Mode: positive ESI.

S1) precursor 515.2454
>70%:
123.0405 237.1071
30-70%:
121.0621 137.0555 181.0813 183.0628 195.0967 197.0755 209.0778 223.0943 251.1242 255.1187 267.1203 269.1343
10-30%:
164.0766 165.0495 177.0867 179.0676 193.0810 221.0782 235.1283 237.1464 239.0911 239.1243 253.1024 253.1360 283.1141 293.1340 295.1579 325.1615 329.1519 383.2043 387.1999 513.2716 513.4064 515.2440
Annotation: Ion C23H40NaO11+, likely [M+Na]+ of C23H40O11; structure open. A better scan would help confirm this. (p = 0.70). RT 489 s.
Assigned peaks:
- 121.0621 C6H10NaO+
- 137.0555 C6H10NaO2+
- 177.0867 C9H14NaO2+
- 183.0628 C9H11O4+
- 193.0810 C9H14NaO3+
- 195.0967 C9H16NaO3+
- 197.0755 C8H14NaO4+
- 223.0943 C12H15O4+
- 235.1283 C12H20NaO3+
- 237.1464 C14H21O3+
- 239.0911 C12H15O5+
- 253.1024 C11H18NaO5+
- 267.1203 C14H19O5+
- 293.1340 C14H22NaO5+
- 329.1519 C14H26NaO7+ (loss of C9H14O4)
- 383.2043 C20H31O7+ (loss of C3H9NaO4)
- 387.1999 C19H31O8+ (loss of C4H9NaO3)
- 515.2440 precursor

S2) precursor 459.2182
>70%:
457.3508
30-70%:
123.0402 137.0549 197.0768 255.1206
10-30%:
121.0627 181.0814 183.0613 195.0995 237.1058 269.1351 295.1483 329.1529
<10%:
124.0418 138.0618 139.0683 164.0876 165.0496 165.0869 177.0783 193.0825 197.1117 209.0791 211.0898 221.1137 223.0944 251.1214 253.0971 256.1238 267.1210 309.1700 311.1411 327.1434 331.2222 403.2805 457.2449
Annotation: Probably not a sample metabolite as such: magnesium adduct ion, MgC16H38N3O8Cl+. (p = 0.85). RT 490 s.

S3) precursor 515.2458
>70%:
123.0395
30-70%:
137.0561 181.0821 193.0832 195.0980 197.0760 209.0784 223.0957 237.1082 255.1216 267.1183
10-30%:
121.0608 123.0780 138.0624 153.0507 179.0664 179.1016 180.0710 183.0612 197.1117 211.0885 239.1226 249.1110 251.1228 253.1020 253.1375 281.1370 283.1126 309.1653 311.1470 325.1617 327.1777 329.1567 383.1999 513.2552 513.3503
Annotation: Ion formula probably C23H40NaO11+. A better scan would help confirm this. (p = 0.69). RT 491 s.
Assigned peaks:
- 121.0608 C6H10NaO+
- 123.0780 C6H12NaO+
- 137.0561 C6H10NaO2+
- 153.0507 C6H10NaO3+
- 179.0664 C8H12NaO3+
- 179.1016 C9H16NaO2+
- 183.0612 C7H12NaO4+
- 195.0980 C9H16NaO3+
- 197.0760 C8H14NaO4+
- 197.1117 C9H18NaO3+
- 223.0957 C12H15O4+
- 239.1226 C11H20NaO4+
- 249.1110 C14H17O4+
- 251.1228 C12H20NaO4+
- 253.1020 C11H18NaO5+
- 253.1375 C12H22NaO4+
- 255.1216 C13H19O5+
- 267.1183 C12H20NaO5+
- 281.1370 C15H21O5+
- 283.1126 C12H20NaO6+
- 311.1470 C16H23O6+
- 327.1777 C17H27O6+ (loss of C6H13NaO5)
- 383.1999 C18H32NaO7+ (loss of C5H8O4)

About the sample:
Source: ChrysosporiumMerdarium
Instrument: impact HD
Preparation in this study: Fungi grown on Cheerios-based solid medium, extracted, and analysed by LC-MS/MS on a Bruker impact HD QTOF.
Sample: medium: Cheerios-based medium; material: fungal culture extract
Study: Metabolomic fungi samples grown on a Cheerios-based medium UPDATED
